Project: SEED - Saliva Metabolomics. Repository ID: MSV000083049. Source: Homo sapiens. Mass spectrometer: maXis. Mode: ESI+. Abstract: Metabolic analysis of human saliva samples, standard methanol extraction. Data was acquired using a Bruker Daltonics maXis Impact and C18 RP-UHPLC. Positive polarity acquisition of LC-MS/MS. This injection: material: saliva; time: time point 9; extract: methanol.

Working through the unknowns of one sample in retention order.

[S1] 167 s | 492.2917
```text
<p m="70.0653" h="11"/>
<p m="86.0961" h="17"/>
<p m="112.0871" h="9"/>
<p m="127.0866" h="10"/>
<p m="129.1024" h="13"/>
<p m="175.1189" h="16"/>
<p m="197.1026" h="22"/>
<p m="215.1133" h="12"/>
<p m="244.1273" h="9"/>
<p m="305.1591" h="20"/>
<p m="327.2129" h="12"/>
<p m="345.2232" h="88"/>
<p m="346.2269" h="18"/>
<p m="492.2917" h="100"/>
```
C23H38N7O5+; most likely C23H37N7O5 as [M+H]+. No structure assigned. Class: Polypeptides. A better scan would help confirm this.
Structure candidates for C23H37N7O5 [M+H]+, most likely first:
- 0.15 CCC(C)C(N)C(=O)NCC(=O)NC(CCCNC(=N)N)C(=O)NC(Cc1ccccc1)C(=O)O (in silico)
- 0.85 none of these

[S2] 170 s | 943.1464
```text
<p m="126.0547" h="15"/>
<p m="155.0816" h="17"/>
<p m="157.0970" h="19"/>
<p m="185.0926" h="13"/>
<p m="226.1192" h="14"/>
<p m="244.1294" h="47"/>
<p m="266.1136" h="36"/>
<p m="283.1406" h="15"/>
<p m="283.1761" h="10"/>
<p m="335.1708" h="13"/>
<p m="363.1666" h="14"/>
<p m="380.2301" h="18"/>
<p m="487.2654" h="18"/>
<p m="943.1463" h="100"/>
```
Low-mass fragments fit 126.0547 C6H8NO2+. Formula: undetermined. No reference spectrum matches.

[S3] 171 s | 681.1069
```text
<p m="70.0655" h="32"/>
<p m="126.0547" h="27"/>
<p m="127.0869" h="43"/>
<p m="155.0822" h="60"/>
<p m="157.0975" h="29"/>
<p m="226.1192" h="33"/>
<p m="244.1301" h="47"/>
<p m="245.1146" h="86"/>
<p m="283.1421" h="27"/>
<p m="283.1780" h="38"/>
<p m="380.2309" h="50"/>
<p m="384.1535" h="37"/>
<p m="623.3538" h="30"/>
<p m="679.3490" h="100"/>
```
Low-mass fragments fit 127.0869 C6H11N2O+, 70.0655 C4H8N+. Often a marker: 70.0655 (proline immonium); isomers are possible. Formula: undetermined. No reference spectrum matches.

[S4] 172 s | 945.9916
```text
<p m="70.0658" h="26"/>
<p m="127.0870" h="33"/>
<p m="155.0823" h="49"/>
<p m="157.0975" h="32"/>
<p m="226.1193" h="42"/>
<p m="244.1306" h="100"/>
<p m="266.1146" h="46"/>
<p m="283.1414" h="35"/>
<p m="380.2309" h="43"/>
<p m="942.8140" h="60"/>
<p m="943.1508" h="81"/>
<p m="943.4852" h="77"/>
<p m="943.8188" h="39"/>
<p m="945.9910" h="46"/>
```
Low-mass fragments fit 127.0870 C6H11N2O+, 70.0658 C4H8N+. Often a marker: 70.0658 (proline immonium); isomers are possible. Formula: undetermined. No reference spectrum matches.

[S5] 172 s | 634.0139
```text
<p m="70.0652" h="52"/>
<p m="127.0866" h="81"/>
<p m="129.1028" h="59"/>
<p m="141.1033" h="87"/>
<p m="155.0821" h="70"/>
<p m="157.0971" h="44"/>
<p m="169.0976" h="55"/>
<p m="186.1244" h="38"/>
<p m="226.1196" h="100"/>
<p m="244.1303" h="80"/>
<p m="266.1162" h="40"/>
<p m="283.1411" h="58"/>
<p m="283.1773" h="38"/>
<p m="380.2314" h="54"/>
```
Low-mass fragments fit 129.1028 C6H13N2O+, 127.0866 C6H11N2O+, 70.0652 C4H8N+. Often a marker: 70.0652 (proline immonium); isomers are possible. Formula: undetermined. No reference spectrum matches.

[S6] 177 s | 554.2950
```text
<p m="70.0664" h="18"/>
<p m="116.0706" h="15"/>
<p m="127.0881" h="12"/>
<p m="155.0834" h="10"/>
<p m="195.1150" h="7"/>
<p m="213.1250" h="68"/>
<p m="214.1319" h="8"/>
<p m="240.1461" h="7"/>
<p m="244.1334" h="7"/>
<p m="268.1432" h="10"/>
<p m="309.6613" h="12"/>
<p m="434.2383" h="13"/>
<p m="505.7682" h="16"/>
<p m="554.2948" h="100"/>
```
Low-mass fragments fit 116.0706 C5H10NO2+. Formula: undetermined. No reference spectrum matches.

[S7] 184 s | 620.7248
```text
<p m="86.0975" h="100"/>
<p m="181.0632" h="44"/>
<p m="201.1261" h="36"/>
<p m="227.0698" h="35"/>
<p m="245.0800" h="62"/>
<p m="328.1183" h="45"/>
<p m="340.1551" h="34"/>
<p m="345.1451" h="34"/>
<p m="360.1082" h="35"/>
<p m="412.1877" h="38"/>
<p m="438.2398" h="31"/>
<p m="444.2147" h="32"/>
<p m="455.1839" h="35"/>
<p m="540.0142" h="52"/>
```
Likely inorganic or metal-containing ion. A better scan would help confirm this.

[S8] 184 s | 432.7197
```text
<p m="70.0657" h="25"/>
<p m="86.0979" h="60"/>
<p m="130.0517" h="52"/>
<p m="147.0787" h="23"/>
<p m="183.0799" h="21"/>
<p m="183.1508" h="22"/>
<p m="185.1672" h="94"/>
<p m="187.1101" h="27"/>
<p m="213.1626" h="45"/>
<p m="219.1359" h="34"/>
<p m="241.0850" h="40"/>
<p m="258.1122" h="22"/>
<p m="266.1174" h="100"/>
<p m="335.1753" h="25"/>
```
Low-mass fragments fit 70.0657 C4H8N+. Often a marker: 70.0657 (proline immonium); isomers are possible. Formula: undetermined. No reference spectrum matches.

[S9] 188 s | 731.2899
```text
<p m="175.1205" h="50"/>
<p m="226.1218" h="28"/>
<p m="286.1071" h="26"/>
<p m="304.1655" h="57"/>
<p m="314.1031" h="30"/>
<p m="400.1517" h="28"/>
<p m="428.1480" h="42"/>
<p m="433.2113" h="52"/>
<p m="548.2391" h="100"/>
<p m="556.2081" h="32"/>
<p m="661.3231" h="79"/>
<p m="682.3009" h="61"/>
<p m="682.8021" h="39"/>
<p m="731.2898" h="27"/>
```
Formula: undetermined. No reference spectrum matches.

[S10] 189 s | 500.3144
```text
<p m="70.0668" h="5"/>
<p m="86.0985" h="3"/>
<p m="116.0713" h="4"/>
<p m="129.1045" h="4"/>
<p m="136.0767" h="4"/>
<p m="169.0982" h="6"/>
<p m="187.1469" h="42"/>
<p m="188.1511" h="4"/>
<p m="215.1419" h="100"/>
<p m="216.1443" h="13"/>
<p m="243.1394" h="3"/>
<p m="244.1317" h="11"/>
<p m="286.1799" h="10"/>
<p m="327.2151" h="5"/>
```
Ion formula probably C33H42NO3+.

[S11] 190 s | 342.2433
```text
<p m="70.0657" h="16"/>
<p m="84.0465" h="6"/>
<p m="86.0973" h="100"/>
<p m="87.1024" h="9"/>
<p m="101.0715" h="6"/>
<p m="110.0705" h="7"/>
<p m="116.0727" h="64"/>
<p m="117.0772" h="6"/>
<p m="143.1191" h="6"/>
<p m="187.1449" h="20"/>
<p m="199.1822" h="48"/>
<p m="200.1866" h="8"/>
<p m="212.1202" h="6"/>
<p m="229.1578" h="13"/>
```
Low-mass fragments fit 110.0705 C5H8N3+, 101.0715 C4H9N2O+, 70.0657 C4H8N+. Often a marker: 70.0657 (proline immonium); isomers are possible. Formula: undetermined. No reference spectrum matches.

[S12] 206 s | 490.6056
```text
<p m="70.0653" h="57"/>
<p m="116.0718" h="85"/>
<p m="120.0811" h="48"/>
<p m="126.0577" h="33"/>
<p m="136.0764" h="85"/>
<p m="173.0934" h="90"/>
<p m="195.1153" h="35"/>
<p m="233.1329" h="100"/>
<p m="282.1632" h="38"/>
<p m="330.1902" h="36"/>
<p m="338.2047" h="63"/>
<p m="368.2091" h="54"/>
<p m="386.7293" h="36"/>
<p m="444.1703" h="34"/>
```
Low-mass fragments fit 120.0811 C8H10N+, 70.0653 C4H8N+. Often a marker: 120.0811 (phenylalanine immonium), 70.0653 (proline immonium); isomers are possible. Formula: undetermined. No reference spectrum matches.

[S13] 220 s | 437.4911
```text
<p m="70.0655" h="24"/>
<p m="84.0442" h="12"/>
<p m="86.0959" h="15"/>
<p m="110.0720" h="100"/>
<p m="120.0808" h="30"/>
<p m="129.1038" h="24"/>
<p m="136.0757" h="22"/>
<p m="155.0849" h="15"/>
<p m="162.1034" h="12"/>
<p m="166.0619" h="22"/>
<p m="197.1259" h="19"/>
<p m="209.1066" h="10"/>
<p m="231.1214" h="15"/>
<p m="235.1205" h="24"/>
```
Low-mass fragments fit 155.0849 C12H11+, 136.0757 C8H10NO+, 120.0808 C8H10N+, 86.0959 C5H12N+, 70.0655 C4H8N+. Often a marker: 136.0757 (tyrosine immonium), 120.0808 (phenylalanine immonium), 86.0959 (leucine or isoleucine immonium); isomers are possible. Formula: undetermined. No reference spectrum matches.

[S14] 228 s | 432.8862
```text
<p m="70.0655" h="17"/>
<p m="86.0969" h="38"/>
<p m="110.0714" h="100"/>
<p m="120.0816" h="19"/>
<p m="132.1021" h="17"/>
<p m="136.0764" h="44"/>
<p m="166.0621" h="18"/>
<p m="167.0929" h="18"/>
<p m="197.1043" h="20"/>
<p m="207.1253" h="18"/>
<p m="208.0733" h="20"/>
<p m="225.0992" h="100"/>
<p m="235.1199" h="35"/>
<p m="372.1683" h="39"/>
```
Low-mass fragments fit 132.1021 C6H14NO2+, 86.0969 C5H12N+, 70.0655 C4H8N+. Often a marker: 86.0969 (leucine or isoleucine immonium), 70.0655 (proline immonium); isomers are possible. Formula: undetermined. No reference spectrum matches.

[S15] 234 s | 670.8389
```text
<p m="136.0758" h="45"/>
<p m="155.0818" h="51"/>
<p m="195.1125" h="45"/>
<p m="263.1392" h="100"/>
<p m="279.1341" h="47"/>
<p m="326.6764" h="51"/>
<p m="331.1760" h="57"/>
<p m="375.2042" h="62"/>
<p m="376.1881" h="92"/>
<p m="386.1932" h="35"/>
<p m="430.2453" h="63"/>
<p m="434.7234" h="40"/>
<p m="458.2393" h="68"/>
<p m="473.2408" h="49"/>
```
Low-mass fragments fit 136.0758 C8H10NO+. Often a marker: 136.0758 (tyrosine immonium); isomers are possible. Formula: undetermined. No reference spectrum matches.

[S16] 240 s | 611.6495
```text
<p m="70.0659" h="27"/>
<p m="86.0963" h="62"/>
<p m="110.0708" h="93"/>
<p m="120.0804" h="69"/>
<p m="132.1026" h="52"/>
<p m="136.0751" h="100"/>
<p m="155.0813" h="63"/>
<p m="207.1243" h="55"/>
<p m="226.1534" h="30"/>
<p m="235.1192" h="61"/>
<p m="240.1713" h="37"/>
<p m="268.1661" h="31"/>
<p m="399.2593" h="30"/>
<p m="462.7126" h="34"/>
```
Low-mass fragments fit 120.0804 C8H10N+, 110.0708 C5H8N3+, 86.0963 C5H12N+. Often a marker: 120.0804 (phenylalanine immonium), 110.0708 (histidine immonium), 86.0963 (leucine or isoleucine immonium); isomers are possible. Formula: undetermined. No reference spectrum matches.

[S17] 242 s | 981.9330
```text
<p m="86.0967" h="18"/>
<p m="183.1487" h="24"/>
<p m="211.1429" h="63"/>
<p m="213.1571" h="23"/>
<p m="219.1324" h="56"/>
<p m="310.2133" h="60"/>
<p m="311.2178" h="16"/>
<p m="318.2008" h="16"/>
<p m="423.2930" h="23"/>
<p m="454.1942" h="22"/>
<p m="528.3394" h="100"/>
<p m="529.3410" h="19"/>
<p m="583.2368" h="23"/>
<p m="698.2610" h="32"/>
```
Low-mass fragments fit 86.0967 C5H12N+. Often a marker: 86.0967 (leucine or isoleucine immonium); isomers are possible. Formula: undetermined. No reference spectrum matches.

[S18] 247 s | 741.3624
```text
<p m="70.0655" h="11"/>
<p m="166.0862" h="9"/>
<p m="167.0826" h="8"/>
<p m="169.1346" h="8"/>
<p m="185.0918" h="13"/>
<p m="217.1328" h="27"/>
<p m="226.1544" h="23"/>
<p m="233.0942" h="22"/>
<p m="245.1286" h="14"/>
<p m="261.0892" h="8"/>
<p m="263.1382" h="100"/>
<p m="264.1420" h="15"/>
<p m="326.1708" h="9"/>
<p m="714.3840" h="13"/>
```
Low-mass fragments fit 70.0655 C4H8N+. Formula: undetermined. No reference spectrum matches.

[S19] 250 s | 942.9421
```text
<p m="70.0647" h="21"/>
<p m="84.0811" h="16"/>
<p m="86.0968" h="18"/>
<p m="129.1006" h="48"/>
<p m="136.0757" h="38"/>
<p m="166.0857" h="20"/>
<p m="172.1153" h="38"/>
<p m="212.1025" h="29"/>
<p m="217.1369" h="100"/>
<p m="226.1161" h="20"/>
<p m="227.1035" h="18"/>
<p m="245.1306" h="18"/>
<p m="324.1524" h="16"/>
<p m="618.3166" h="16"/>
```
Low-mass fragments fit 136.0757 C8H10NO+, 86.0968 C5H12N+, 84.0811 C5H10N+, 70.0647 C4H8N+. Often a marker: 136.0757 (tyrosine immonium), 86.0968 (leucine or isoleucine immonium), 84.0811 (lysine or pipecolate immonium); isomers are possible. Formula: undetermined. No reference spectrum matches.

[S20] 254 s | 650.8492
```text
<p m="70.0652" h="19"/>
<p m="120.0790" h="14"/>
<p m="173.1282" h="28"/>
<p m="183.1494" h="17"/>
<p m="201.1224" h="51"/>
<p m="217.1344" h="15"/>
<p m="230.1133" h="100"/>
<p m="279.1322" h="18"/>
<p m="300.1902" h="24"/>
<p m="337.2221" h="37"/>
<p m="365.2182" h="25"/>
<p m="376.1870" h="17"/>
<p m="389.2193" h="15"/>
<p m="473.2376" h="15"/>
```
Low-mass fragments fit 70.0652 C4H8N+. Often a marker: 70.0652 (proline immonium); isomers are possible. Formula: undetermined. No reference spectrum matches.

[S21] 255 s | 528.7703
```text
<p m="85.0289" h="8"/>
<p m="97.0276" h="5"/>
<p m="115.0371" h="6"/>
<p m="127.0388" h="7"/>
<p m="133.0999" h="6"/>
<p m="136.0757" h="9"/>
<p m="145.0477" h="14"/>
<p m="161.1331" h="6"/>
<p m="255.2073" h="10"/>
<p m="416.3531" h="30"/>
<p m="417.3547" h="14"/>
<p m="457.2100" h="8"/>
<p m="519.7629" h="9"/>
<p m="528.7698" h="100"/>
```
Low-mass fragments fit 136.0757 C8H10NO+, 133.0999 C10H13+, 127.0388 C6H7O3+, 85.0289 C4H5O2+. Often a marker: 136.0757 (tyrosine immonium); isomers are possible. Formula: undetermined. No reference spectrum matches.

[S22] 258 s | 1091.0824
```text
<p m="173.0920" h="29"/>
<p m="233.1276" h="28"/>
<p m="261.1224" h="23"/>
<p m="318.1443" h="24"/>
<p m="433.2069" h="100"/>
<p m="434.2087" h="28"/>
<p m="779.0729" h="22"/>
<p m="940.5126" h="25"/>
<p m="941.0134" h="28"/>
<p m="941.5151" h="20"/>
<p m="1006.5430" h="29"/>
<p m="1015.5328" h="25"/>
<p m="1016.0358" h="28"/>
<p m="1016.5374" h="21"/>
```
Formula: undetermined. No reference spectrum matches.

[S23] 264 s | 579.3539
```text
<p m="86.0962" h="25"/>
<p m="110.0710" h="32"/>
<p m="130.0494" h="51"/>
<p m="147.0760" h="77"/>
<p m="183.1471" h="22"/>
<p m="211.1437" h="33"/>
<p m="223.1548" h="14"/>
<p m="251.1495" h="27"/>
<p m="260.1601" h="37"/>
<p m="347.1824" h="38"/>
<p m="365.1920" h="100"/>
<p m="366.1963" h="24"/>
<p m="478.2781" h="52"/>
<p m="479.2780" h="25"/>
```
Low-mass fragments fit 147.0760 C5H11N2O3+, 130.0494 C5H8NO3+, 86.0962 C5H12N+. Often a marker: 86.0962 (leucine or isoleucine immonium); isomers are possible. Formula: undetermined. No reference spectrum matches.

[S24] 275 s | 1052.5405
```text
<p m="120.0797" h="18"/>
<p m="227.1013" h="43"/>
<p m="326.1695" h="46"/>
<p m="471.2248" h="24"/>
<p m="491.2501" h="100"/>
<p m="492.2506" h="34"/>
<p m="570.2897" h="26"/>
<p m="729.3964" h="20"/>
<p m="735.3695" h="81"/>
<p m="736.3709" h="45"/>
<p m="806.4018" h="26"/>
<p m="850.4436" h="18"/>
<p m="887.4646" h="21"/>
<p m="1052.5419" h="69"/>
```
[M+H]+ of C55H73N9O12; a weak lead is CC(NC(=O)C(NC(=O)C(N)Cc1ccccc1)C(C)C)C(=O)N1CCCC1C(=O)NC(Cc1ccccc1)C(=O)N1CCCC1C(=O)NC(CCC(=O)O)C(=O)NC(C(=O)NC(Cc1ccccc1)C(=O)O)C(C)C or something close to it. Class: Carboxylic acids and derivatives.
Structure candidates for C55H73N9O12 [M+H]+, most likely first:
- 0.63 CC(NC(=O)C(NC(=O)C(N)Cc1ccccc1)C(C)C)C(=O)N1CCCC1C(=O)NC(Cc1ccccc1)C(=O)N1CCCC1C(=O)NC(CCC(=O)O)C(=O)NC(C(=O)NC(Cc1ccccc1)C(=O)O)C(C)C
- 0.37 none of these

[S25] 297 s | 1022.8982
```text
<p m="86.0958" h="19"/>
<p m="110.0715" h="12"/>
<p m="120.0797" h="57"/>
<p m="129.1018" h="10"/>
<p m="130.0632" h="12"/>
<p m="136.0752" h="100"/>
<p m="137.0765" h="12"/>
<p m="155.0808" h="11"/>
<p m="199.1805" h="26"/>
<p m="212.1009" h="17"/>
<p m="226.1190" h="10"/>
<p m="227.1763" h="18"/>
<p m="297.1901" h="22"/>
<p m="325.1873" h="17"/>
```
Low-mass fragments fit 120.0797 C8H10N+, 86.0958 C5H12N+. Often a marker: 120.0797 (phenylalanine immonium), 86.0958 (leucine or isoleucine immonium); isomers are possible. Formula: undetermined. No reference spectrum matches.

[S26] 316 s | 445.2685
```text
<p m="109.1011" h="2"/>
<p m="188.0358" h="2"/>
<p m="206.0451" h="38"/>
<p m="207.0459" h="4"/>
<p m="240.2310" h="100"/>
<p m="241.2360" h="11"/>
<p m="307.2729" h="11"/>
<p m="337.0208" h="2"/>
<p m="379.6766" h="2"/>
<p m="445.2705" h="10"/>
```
[M+Na]+ of C20H42N2O5S; probably CCCCCCCCCCCC(=O)NCCC[N+](C)(C)CC(O)CS(=O)(=O)[O-] or a near isomer. Class: Fatty Acyls.
Structure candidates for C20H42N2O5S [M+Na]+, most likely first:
- 0.77 CCCCCCCCCCCC(=O)NCCC[N+](C)(C)CC(O)CS(=O)(=O)[O-]
- 0.23 none of these

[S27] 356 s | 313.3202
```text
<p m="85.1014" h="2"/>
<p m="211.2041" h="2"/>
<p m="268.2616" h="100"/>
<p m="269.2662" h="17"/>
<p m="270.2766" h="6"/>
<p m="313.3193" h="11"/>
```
Precursor loses C2H7N to 268.2616. [M+H]+ of C19H40N2O; probably N-[3-(dimethylamino)propyl]tetradecanamide, CCCCCCCCCCCCCC(=O)NCCCN(C)C or a near isomer. Class: Fatty Acyls.
Structure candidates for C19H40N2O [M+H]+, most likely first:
- 0.81 N-[3-(dimethylamino)propyl]tetradecanamide, CCCCCCCCCCCCCC(=O)NCCCN(C)C
- 0.19 none of these

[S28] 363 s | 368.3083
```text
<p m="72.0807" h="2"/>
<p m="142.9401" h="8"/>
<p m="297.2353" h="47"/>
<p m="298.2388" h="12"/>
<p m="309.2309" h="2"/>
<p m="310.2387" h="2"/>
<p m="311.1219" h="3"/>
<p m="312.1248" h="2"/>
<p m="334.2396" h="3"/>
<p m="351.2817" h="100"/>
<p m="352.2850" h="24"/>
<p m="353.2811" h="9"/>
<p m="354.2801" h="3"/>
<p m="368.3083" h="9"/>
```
Precursor loses NH3 to 351.2817. Candidate ion formulas, none certain: C21H42N3S+ 0.73. If right, neutral C21H41N3S, [M+H]+. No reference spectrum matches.

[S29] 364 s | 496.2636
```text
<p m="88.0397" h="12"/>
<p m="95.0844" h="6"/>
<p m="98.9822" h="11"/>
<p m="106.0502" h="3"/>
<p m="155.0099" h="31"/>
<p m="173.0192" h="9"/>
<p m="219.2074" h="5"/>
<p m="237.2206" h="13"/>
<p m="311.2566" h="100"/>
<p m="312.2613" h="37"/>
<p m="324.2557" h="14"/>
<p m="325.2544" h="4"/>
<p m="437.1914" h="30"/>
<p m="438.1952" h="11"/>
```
Precursor loses C3H9N to 437.1914. A weak lead: LPS 16:1, C22H42NO9P, [M+H]+.
